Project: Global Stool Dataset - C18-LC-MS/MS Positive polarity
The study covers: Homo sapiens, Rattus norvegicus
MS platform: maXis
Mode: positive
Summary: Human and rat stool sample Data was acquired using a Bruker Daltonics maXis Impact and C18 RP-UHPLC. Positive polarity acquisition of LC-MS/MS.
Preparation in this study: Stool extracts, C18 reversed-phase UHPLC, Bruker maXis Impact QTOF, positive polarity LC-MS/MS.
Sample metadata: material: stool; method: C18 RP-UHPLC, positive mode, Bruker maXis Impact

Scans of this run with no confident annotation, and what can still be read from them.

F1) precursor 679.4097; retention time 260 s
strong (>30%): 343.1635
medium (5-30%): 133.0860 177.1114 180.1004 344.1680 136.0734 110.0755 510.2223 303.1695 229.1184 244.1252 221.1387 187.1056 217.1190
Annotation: Tentative composition C30H63O16+. A better scan would help confirm this. Much of the strong signal is not assigned to this ion.

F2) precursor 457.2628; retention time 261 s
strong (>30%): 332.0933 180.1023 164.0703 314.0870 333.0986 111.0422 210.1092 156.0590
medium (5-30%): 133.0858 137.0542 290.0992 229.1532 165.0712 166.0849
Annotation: Formula: undetermined. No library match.

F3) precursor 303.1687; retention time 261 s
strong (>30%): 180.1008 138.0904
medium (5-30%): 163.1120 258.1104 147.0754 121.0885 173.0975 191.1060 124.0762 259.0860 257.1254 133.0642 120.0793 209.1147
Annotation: Tentative composition C17H23N2O3+. A better scan would help confirm this.
Annotated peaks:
- 258.1104: C15H16NO3+
- 191.1060: C12H15O2+
- 163.1120: C11H15O+
- 147.0754: C5H11N2O3+
- 138.0904: C8H12NO+
- 133.0642: C9H9O+
- 124.0762: C7H10NO+
- 120.0793: C8H10N+

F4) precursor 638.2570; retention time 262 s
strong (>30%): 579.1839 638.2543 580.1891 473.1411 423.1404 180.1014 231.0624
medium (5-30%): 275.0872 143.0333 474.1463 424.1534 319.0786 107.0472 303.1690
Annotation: Neutral losses: C3H9N to 579.1839. Formula: undetermined. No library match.

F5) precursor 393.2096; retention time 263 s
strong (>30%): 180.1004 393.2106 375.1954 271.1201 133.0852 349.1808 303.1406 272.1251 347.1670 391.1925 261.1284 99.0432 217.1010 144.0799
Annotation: [M+Na]+ of C16H34O9; a weak lead is Octaethylene glycol, OCCOCCOCCOCCOCCOCCOCCOCCO or something close to it.
Annotated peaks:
- 393.2106: C16H34NaO9+ precursor
- 375.1954: C16H32NaO8+
- 349.1808: C14H30NaO8+
- 347.1670: C14H28NaO8+
- 303.1406: C12H24NaO7+
- 261.1284: C10H22NaO6+
- 133.0852: C6H13O3+
- 99.0432: C5H7O2+
Ranked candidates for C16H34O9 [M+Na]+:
- Octaethylene glycol, OCCOCCOCCOCCOCCOCCOCCOCCO, p=47%
- other, p=53%

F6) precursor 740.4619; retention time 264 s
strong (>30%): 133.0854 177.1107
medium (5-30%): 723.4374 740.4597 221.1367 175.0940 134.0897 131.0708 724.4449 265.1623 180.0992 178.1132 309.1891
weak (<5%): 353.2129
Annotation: Tentatively HO-PEG16-OH, OCCOCCOCCOCCOCCOCCOCCOCCOCCOCCOCCOCCOCCOCCOCCOCCO (C32H66O17, [M+NH4]+).
Annotated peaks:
- 740.4597: C32H70NO17+ precursor
- 723.4374: C32H67O17+
- 309.1891: C14H29O7+
- 265.1623: C12H25O6+
- 221.1367: C10H21O5+
- 177.1107: C8H17O4+
- 133.0854: C6H13O3+
- 131.0708: C6H11O3+
Ranked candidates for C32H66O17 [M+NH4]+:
- HO-PEG16-OH, OCCOCCOCCOCCOCCOCCOCCOCCOCCOCCOCCOCCOCCOCCOCCOCCO, p=66%
- other, p=34%

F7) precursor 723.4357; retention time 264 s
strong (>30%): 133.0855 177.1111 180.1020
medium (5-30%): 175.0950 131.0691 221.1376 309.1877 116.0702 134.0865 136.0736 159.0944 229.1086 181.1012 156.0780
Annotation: [M+H]+ of C32H66O17, probably HO-PEG16-OH, OCCOCCOCCOCCOCCOCCOCCOCCOCCOCCOCCOCCOCCOCCOCCOCCO. Class: Organooxygen compounds.
Annotated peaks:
- 229.1086: C11H17O5+
- 221.1376: C10H21O5+
- 181.1012: C14H13+
- 177.1111: C8H17O4+
- 175.0950: C8H15O4+
- 133.0855: C6H13O3+
- 131.0691: C6H11O3+
Ranked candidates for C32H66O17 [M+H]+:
- HO-PEG16-OH, OCCOCCOCCOCCOCCOCCOCCOCCOCCOCCOCCOCCOCCOCCOCCOCCO, p=85%
- other, p=15%

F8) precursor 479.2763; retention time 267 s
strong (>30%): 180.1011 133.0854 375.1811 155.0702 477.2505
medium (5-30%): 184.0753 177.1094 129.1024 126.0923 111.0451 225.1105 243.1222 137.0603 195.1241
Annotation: By mass alone: 126.0923 C7H12NO+, 111.0451 C6H7O2+. Candidate ion formulas, none certain: C25H39N2O7+, score 0.16. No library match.

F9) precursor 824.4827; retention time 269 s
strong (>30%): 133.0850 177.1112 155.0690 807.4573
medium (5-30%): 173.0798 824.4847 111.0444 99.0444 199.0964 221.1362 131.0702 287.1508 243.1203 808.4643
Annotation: Tentative composition C36H74NO19+.
Annotated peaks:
- 824.4847: C36H74NO19+ precursor
- 807.4573: C36H71O19+
- 221.1362: C10H21O5+
- 199.0964: C10H15O4+
- 177.1112: C8H17O4+
- 173.0798: C8H13O4+
- 155.0690: C8H11O3+
- 133.0850: C6H13O3+
- 131.0702: C6H11O3+
- 111.0444: C6H7O2+
- 99.0444: C5H7O2+

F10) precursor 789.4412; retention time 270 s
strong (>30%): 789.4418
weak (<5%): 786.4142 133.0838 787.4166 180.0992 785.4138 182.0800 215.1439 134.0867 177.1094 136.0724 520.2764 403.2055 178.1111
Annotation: Tentative composition C34H70NaO18+. Another ion of the same compound would help confirm this.

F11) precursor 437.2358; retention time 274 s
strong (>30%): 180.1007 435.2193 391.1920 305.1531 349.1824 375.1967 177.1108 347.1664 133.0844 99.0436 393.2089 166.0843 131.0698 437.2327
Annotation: Neutral losses: C2H6O to 391.1920. Formula: undetermined. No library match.

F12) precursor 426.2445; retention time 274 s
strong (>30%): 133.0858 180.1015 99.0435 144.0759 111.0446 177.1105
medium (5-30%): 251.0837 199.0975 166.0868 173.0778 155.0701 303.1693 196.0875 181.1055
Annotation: By mass alone: 144.0759 C5H10N3O2+, 111.0446 C6H7O2+. Formula: undetermined. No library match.

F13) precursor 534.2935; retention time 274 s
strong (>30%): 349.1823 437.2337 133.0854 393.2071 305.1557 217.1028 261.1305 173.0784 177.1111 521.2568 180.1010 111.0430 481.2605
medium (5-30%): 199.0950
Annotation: Formula: undetermined. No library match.

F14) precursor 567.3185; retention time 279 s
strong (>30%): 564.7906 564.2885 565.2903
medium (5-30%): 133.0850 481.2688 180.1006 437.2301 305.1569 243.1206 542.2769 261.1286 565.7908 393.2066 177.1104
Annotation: Tentative composition C25H52NaO10S+. This spectrum alone may not be enough to confirm it.

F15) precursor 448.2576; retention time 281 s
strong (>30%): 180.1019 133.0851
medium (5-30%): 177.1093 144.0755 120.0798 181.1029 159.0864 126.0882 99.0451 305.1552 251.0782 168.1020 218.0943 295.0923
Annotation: By mass alone: 144.0755 C5H10N3O2+, 99.0451 C5H7O2+. Formula: undetermined. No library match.

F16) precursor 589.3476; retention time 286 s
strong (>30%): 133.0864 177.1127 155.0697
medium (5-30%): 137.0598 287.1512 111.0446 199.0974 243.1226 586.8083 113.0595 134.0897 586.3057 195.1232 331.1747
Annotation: By mass alone: 133.0864 C6H13O3+, 111.0446 C6H7O2+. Commonly read as 133.0864 (polyethylene glycol unit), though other structures fit. Formula: undetermined. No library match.

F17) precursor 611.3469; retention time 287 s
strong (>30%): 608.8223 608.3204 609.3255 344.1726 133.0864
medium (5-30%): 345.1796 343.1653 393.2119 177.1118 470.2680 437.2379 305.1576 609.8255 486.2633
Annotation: By mass alone: 133.0864 C6H13O3+. Commonly read as 133.0864 (polyethylene glycol unit), though other structures fit. Formula: undetermined. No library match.

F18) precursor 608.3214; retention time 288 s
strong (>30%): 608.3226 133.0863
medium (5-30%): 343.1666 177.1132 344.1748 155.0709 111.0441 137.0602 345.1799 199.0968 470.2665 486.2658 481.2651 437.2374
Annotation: Candidate ion formulas, none certain: C28H51NO11P+, score 0.20; C35H46NO8+, score 0.12. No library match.

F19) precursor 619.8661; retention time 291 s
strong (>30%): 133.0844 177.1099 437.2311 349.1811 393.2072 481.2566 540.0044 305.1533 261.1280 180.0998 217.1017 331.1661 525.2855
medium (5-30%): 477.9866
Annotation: Reads as inorganic or metal-containing ion. A better scan would help confirm this.

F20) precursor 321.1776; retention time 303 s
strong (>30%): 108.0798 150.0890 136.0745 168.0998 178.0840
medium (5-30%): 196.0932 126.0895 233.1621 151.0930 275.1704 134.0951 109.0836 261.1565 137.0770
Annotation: Neutral losses: CH2O2 to 275.1704. Candidate ion formulas, none certain: C12H25N4O6+, score 0.17. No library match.

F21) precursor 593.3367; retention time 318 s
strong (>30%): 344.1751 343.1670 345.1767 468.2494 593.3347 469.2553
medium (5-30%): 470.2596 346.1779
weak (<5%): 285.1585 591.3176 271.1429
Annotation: Likely formula C33H44N4O6 ([M+H]+, ion C33H45N4O6+).
Annotated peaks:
- 593.3347: C33H45N4O6+ precursor
- 469.2553: C28H37O6+
- 344.1751: C22H22N3O+
- 285.1585: C17H21N2O2+
Ranked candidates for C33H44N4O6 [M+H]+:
- CCC1=C(C)C(=O)NC1CC1=NC(=Cc2[nH]c(CC3NC(=O)C(CC)C3C)c(C)c2CCC(=O)O)C(CCC(=O)O)=C1C (in silico), p=12%
- CCC=C(C)C(Cc1[nH]c(C=C2N=C(CC3NC(=O)C(C)=C3CC)C(C)=C2CCC(=O)O)c(CCC(=O)O)c1C)NC=O, p=4%
- other, p=84%

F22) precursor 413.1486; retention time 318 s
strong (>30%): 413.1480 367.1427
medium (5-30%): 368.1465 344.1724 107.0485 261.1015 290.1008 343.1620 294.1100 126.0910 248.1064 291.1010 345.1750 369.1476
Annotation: Likely formula C25H20N2O4 ([M+H]+, ion C25H21N2O4+).
Annotated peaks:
- 413.1480: C25H21N2O4+ precursor
- 367.1427: C24H19N2O2+
- 294.1100: C18H16NO3+
- 291.1010: C19H15O3+
- 261.1015: C17H13N2O+
- 248.1064: C17H14NO+
- 126.0910: C7H12NO+
- 107.0485: C7H7O+

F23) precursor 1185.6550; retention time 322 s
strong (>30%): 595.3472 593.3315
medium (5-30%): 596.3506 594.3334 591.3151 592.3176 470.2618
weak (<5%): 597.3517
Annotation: Ion formula C66H89N8O12+; adduct and structure open. Another ion of the same compound would help confirm this. Much of the strong signal is not assigned to this ion.

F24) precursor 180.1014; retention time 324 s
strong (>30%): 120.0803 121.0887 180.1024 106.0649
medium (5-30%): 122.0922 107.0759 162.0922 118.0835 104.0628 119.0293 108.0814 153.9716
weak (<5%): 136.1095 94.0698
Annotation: Likely formula C10H13NO2 ([M+H]+, ion C10H14NO2+).
Annotated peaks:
- 162.0922: C10H12NO+
- 120.0803: C8H10N+
- 106.0649: C7H8N+

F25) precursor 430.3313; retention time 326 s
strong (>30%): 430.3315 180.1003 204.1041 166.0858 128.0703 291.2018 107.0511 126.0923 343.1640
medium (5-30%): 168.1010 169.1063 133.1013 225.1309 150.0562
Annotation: Tentative composition C27H44NO3+. Much of the strong signal is not assigned to this ion.

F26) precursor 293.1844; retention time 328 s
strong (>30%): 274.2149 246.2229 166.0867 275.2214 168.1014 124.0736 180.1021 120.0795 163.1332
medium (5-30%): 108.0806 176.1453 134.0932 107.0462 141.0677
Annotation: Tentative composition C16H25N2O3+. A better scan would help confirm this.

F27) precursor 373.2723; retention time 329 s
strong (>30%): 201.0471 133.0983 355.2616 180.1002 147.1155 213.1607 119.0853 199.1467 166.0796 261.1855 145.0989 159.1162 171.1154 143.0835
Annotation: Ion formula C24H37O3+; adduct and structure open. Much of the strong signal is not assigned to this ion.

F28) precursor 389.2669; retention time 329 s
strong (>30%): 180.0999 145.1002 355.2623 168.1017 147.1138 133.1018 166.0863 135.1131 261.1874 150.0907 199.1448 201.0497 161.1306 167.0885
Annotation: Ion formula C24H37O4+; adduct and structure open. A better scan would help confirm this. Much of the strong signal is not assigned to this ion.

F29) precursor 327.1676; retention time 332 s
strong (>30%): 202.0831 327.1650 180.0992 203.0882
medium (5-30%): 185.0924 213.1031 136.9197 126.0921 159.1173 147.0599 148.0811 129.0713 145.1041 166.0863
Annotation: By mass alone: 159.1173 C12H15+, 126.0921 C7H12NO+. Formula: undetermined. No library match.
